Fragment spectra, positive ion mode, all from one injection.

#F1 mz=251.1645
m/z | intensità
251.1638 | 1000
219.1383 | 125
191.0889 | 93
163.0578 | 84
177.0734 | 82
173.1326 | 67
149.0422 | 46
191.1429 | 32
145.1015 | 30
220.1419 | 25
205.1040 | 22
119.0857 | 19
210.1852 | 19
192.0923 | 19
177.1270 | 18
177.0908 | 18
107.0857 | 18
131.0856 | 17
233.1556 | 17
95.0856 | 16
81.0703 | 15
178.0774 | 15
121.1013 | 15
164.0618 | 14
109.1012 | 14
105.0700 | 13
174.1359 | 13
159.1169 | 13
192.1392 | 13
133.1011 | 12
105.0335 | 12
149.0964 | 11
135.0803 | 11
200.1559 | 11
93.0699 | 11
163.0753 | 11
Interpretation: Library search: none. No confident formula. By mass alone: 173.1326 C13H17+, 159.1169 C12H15+, 145.1015 C11H13+, 133.1011 C10H13+, 131.0856 C10H11+, 121.1013 C9H13+, 119.0857 C9H11+, 109.1012 C8H13+, 107.0857 C8H11+, 105.0700 C8H9+, 95.0856 C7H11+, 93.0699 C7H9+, 81.0703 C6H9+. tR 572 s.

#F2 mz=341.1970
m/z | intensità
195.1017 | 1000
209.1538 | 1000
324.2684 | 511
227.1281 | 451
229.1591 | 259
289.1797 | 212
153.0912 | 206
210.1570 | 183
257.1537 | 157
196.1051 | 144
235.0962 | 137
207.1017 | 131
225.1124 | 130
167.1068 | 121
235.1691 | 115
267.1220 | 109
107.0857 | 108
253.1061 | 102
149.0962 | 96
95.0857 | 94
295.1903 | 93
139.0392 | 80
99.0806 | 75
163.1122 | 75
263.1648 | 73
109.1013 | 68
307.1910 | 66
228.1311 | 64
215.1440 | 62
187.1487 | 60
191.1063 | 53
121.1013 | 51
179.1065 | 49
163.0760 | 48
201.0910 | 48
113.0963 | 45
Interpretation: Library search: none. No confident formula. By mass alone: 121.1013 C9H13+, 109.1013 C8H13+, 107.0857 C8H11+, 95.0857 C7H11+. tR 572 s.

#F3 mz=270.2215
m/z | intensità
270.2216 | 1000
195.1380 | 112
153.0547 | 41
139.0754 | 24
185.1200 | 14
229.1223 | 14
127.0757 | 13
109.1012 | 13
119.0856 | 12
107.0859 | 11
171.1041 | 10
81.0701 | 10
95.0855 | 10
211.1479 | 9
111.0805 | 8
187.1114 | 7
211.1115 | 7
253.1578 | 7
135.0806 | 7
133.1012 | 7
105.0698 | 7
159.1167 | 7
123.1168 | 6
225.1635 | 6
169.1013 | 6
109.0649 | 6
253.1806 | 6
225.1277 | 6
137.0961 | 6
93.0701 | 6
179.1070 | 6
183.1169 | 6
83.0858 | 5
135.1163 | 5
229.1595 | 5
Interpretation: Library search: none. No confident formula. By mass alone: 169.1013 C13H13+, 159.1167 C12H15+, 133.1012 C10H13+, 123.1168 C9H15+, 119.0856 C9H11+, 109.1012 C8H13+, 107.0859 C8H11+, 105.0698 C8H9+, 95.0855 C7H11+, 81.0701 C6H9+. tR 572 s.

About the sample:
Source given for the study: environmental samples
MS platform: Q Exactive
Study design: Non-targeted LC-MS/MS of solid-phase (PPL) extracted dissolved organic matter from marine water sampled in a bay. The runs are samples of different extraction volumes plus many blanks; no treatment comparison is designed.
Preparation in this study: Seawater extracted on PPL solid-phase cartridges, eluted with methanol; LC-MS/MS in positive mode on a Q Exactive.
This injection: extract: PPL solid-phase extraction; method: positive mode; material: seawater dissolved organic matter
Data set: Marine DOM Hawaii K-Bay Survey
